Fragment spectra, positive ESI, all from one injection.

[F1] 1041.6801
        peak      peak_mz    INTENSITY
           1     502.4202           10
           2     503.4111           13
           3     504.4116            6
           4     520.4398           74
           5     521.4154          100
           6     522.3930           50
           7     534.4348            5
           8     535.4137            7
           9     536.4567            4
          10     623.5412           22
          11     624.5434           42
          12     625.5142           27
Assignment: Best ion formula, uncertain: C52H101N2O14P2+. What was isolated is the M+2 isotope of that ion. RT = 414 s

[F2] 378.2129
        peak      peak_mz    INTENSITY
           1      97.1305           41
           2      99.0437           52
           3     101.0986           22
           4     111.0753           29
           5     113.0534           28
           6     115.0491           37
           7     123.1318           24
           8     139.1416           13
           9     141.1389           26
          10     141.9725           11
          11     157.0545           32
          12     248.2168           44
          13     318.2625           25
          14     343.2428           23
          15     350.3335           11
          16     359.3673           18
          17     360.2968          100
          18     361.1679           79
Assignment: Low-mass fragments fit 141.1389 C8H17N2+. No confident formula. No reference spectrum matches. RT = 379 s

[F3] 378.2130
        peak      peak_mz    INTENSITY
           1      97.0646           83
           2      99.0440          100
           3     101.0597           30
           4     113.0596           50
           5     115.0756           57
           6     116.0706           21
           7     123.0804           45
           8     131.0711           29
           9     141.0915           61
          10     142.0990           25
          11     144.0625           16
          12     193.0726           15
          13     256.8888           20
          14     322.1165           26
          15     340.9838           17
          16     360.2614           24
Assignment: Tentative formulas, best first: C17H32NO8+, score 0.56. Assuming C17H32NO8+: assigned ions: 141.0915 C8H13O2+, 131.0711 C6H11O3+, 123.0804 C8H11O+, 115.0756 C6H11O2+, 113.0596 C6H9O2+, 101.0597 C5H9O2+, 99.0440 C5H7O2+, 97.0646 C6H9O+. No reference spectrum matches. RT = 371 s

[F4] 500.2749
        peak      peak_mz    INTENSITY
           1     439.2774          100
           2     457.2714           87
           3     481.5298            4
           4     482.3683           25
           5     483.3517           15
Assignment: Composition C23H44NNaO7P+; not identified further. This scan alone may not settle the call. RT = 429 s

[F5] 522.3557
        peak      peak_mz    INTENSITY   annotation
           1     184.0971          100  C9H14NO3+
           2     485.4981            5
           3     486.4612            3
           4     503.7377           10
           5     504.4031           86
Assignment: Best ion formula, uncertain: C26H53NO7P+. This scan alone may not settle the call. RT = 447 s

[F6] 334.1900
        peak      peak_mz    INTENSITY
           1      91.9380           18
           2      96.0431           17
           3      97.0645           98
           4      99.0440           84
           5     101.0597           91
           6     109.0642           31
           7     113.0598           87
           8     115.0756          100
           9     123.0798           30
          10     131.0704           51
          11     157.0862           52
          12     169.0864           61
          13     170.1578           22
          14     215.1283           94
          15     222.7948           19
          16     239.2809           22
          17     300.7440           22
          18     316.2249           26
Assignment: Low-mass fragments fit 157.0862 C8H13O3+, 131.0704 C6H11O3+, 115.0756 C6H11O2+, 113.0598 C6H9O2+, 101.0597 C5H9O2+. No confident formula. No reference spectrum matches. RT = 396 s

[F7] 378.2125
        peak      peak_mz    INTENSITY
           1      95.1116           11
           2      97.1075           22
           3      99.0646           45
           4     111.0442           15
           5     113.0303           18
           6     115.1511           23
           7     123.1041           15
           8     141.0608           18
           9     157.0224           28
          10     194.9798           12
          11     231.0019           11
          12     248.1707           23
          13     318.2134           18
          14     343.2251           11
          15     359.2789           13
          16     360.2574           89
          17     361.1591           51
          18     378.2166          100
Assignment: Low-mass fragments fit 111.0442 C6H7O2+. No confident formula. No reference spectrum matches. RT = 441 s

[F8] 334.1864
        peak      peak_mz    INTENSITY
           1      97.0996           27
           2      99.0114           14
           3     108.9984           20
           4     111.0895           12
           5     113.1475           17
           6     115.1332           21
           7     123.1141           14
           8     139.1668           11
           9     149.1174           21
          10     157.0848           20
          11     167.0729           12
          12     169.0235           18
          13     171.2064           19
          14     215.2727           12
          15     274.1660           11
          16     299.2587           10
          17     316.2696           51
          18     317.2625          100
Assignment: Composition C15H28NO7+; not identified further. This scan alone may not settle the call. Some main peaks are unassigned, so the spectrum may be mixed. RT = 382 s

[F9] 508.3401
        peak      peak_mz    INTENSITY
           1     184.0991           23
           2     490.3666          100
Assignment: Best ion formula, uncertain: C25H51NO7P+. This scan alone may not settle the call. Some main peaks are unassigned, so the spectrum may be mixed. RT = 431 s

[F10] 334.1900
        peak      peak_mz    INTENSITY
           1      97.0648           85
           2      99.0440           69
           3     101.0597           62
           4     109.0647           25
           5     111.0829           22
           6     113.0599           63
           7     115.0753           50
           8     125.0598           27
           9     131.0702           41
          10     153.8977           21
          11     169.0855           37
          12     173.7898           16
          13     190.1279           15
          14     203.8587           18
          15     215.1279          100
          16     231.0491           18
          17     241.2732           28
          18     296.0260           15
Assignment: Low-mass fragments fit 125.0598 C7H9O2+, 113.0599 C6H9O2+, 97.0648 C6H9O+. No confident formula. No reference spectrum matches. RT = 438 s

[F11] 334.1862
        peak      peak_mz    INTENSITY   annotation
           1      91.0539           40      C7H7+
           2      92.0576           17
           3      97.0646           55     C6H9O+
           4      99.0440           61    C5H7O2+
           5     101.0597           27    C5H9O2+
           6     109.0649           26     C7H9O+
           7     113.0596           34    C6H9O2+
           8     115.0757           32   C6H11O2+
           9     123.0811           16    C8H11O+
          10     131.0712           17   C6H11O3+
          11     157.0858           22   C8H13O3+
          12     169.0868           27   C9H13O3+
          13     192.0440           16
          14     215.1283          100  C11H19O4+
          15     240.2691           31
          16     241.2725           76
          17     264.1779           14
          18     316.1943           19
Assignment: Ion C15H28NO7+, likely [M+NH4]+ of C15H24O7; structure open. This scan alone may not settle the call. RT = 448 s

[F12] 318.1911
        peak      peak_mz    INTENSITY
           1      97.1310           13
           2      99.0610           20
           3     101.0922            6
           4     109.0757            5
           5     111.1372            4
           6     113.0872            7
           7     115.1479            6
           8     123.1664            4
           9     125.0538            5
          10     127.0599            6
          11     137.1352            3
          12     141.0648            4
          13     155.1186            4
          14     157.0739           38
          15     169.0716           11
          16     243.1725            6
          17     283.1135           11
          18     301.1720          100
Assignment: Composition C15H28NO6+; not identified further. This scan alone may not settle the call. RT = 446 s

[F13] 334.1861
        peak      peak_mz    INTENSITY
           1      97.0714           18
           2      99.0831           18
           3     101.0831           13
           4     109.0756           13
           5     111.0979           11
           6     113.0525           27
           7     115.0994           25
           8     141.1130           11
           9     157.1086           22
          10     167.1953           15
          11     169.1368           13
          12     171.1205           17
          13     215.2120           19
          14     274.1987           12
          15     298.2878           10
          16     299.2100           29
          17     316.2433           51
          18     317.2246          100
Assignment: Best ion formula, uncertain: C15H28NO7+. This scan alone may not settle the call. RT = 427 s

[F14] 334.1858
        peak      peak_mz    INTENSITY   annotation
           1      92.0584           15
           2      95.0852           22     C7H11+
           3      97.0648           66     C6H9O+
           4      99.0439           49    C5H7O2+
           5     101.0599           24    C5H9O2+
           6     101.8505           12
           7     109.0644           22     C7H9O+
           8     109.1015           19     C8H13+
           9     113.0601           40    C6H9O2+
          10     115.0755           29   C6H11O2+
          11     120.0908           18
          12     121.1012           16     C9H13+
          13     123.0806           30    C8H11O+
          14     131.0708           25   C6H11O3+
          15     169.0865           18   C9H13O3+
          16     215.1282          100  C11H19O4+
          17     238.2516           12
          18     241.2717           40
Assignment: Ion C15H28NO7+, likely [M+NH4]+ of C15H24O7; structure open. This scan alone may not settle the call. RT = 417 s

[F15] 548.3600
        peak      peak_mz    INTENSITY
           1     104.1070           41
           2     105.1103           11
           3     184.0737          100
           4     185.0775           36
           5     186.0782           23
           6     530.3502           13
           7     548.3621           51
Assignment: Mass differences fit H2O to 530.3502. Low-mass fragments fit 104.1070 C5H14NO+. No confident formula. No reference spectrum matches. RT = 437 s

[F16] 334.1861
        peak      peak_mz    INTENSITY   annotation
           1      91.0541           16      C7H7+
           2      97.0646           40     C6H9O+
           3      99.0439           37    C5H7O2+
           4     101.0595           30    C5H9O2+
           5     111.0432           15    C6H7O2+
           6     113.0594           26    C6H9O2+
           7     115.0754           23   C6H11O2+
           8     115.8441           11
           9     119.0856          100     C9H11+
          10     120.0890           52
          11     123.0811           22    C8H11O+
          12     131.0708           13   C6H11O3+
          13     151.1610            9
          14     169.0865           28   C9H13O3+
          15     213.2399           14
          16     215.1286           67  C11H19O4+
          17     219.9582           11
          18     241.2714           32
Assignment: Ion C15H28NO7+, likely [M+NH4]+ of C15H24O7; structure open. This scan alone may not settle the call. RT = 427 s

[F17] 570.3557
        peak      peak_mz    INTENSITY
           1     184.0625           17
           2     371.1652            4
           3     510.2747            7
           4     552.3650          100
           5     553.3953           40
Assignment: Composition C30H53NO7P+; not identified further. This scan alone may not settle the call. Some main peaks are unassigned, so the spectrum may be mixed. RT = 440 s

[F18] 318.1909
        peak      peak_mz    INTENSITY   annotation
           1      95.0854            9     C7H11+
           2      97.0647           45     C6H9O+
           3      99.0440          100    C5H7O2+
           4     101.0598           13    C5H9O2+
           5     109.0648            6     C7H9O+
           6     111.0443            4    C6H7O2+
           7     111.0805            4
           8     113.0598            9    C6H9O2+
           9     115.0755           36   C6H11O2+
          10     123.0809            9    C8H11O+
          11     125.0597            6    C7H9O2+
          12     137.0963            5    C9H13O+
          13     141.0914            8   C8H13O2+
          14     145.0498            4    C6H9O4+
          15     157.0861           49   C8H13O3+
          16     165.0916            4
          17     169.0868            5   C9H13O3+
          18     318.1938            5  precursor
Assignment: Ion C15H28NO6+, likely [M+NH4]+ of C15H24O6; structure open. RT = 427 s.
Chance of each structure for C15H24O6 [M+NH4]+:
  CC=COC1C(C2COC(C)(C)O2)OC2OC(C)(C)OC21, p=0.11
  none of these, p=0.89

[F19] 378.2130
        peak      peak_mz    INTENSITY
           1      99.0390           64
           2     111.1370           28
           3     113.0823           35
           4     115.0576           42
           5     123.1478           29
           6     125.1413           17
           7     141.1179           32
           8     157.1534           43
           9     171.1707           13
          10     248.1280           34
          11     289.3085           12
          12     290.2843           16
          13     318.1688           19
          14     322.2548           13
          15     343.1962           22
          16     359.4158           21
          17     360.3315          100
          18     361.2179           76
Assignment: Low-mass fragments fit 113.0823 C4H9N4+. No confident formula. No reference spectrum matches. RT = 371 s

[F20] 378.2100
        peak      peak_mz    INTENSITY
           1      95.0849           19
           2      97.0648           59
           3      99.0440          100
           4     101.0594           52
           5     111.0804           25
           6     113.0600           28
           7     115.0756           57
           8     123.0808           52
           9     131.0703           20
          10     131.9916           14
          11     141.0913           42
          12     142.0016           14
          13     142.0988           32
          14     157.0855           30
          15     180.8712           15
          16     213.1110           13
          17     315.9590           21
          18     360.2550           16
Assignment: Tentative formulas, best first: C21H32NO3S+, score 0.64; C15H33NNaO8+, score 0.33. If right, neutral C21H31NO3S, [M+H]+. Assuming C21H32NO3S+: peaks explained: 157.0855 C8H13O3+, 141.0913 C8H13O2+, 131.0703 C6H11O3+, 123.0808 C8H11O+, 115.0756 C6H11O2+, 113.0600 C6H9O2+, 111.0804 C7H11O+, 101.0594 C5H9O2+, 99.0440 C5H7O2+, 97.0648 C6H9O+, 95.0849 C7H11+. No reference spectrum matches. RT = 418 s

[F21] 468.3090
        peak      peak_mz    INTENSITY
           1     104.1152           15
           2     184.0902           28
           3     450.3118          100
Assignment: Composition C22H47NO7P+; not identified further. This scan alone may not settle the call. Some main peaks are unassigned, so the spectrum may be mixed. RT = 373 s

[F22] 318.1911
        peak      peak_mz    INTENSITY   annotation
           1      95.0854            6     C7H11+
           2      97.0646           41     C6H9O+
           3      99.0439          100    C5H7O2+
           4     101.0596           11    C5H9O2+
           5     109.0650            3
           6     111.0438            6    C6H7O2+
           7     113.0599            5    C6H9O2+
           8     115.0754           28   C6H11O2+
           9     123.0804            5    C8H11O+
          10     125.0599            5    C7H9O2+
          11     137.0965            3
          12     141.0909            9   C8H13O2+
          13     145.0496            6    C6H9O4+
          14     157.0861           32   C8H13O3+
          15     169.0862            7   C9H13O3+
          16     199.1336            3
Assignment: Ion C15H28NO6+, likely [M+NH4]+ of C15H24O6; structure open. RT = 445 s.
Chance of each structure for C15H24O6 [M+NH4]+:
  CC=COC1C(C2COC(C)(C)O2)OC2OC(C)(C)OC21, p=0.11
  none of these, p=0.89

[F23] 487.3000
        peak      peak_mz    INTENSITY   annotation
           1     123.0422            4
           2     319.1102            9 C17H20O4P+
           3     375.1724          100 C21H28O4P+
           4     431.2354           27 C25H36O4P+ (C4H8 lost)
Assignment: Tentatively CC(C)(C)c1cc2c(c(C(C)(C)C)c1)OP(=O)(O)Oc1c(cc(C(C)(C)C)cc1C(C)(C)C)C2 (C29H43O4P, [M+H]+). RT = 374 s.
Chance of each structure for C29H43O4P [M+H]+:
  CC(C)(C)c1cc2c(c(C(C)(C)C)c1)OP(=O)(O)Oc1c(cc(C(C)(C)C)cc1C(C)(C)C)C2, p=0.51
  CC(C)(C)c1ccc2c(C(C)(C)C)c1Cc1c(C(C)(C)C)ccc(c1C(C)(C)C)OP(=O)(O)O2, p=0.04
  COP1(=O)Oc2c(cc(C(C)(C)C)cc2C(C)(C)C)-c2cc(C(C)(C)C)cc(C(C)(C)C)c2O1, p=0.04
  CC(C)(C)c1cc2c(c(C(C)(C)C)c1)Cc1c(cc(C(C)(C)C)cc1C(C)(C)C)OP(=O)(O)O2, p=0.04
  none of these, p=0.37

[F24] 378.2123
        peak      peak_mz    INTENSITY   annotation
           1      95.0858           34     C7H11+
           2      97.0648           93     C6H9O+
           3      97.9683           17
           4      99.0440          100    C5H7O2+
           5     101.0602           38    C5H9O2+
           6     109.1016           22     C8H13+
           7     111.0814           25    C7H11O+
           8     113.0595           38    C6H9O2+
           9     115.0755           64   C6H11O2+
          10     123.0811           37    C8H11O+
          11     131.0707           19   C6H11O3+
          12     137.0961           22    C9H13O+
          13     141.0914           57   C8H13O2+
          14     142.0989           37
          15     195.1338           17
          16     199.1569           17
          17     304.3380           23
          18     360.2979           32
Assignment: Best ion formula, uncertain: C17H32NO8+. The call may need more than this one scan. RT = 425 s

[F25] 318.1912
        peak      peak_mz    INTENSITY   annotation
           1      95.0850            6     C7H11+
           2      97.0646           38     C6H9O+
           3      99.0440          100    C5H7O2+
           4     101.0595           12    C5H9O2+
           5     109.0645            4     C7H9O+
           6     111.0440            3
           7     113.0595            5    C6H9O2+
           8     115.0753           29   C6H11O2+
           9     121.1018            3
          10     123.0805            6    C8H11O+
          11     125.0599            4
          12     141.0904            5   C8H13O2+
          13     145.0504            3
          14     157.0860           32   C8H13O3+
          15     165.0919            3
          16     169.0864            5   C9H13O3+
Assignment: Ion C15H28NO6+, likely [M+NH4]+ of C15H24O6; structure open. RT = 389 s.
Chance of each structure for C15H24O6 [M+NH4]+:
  CC=COC1C(C2COC(C)(C)O2)OC2OC(C)(C)OC21, p=0.11
  none of these, p=0.89

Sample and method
Instrument: LTQ Velos ETD
Study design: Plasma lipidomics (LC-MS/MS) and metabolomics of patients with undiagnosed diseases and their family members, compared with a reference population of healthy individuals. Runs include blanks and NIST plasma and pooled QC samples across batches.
Run type: pooled QC
Method: LC-MS/MS lipidomics, positive mode
Dataset: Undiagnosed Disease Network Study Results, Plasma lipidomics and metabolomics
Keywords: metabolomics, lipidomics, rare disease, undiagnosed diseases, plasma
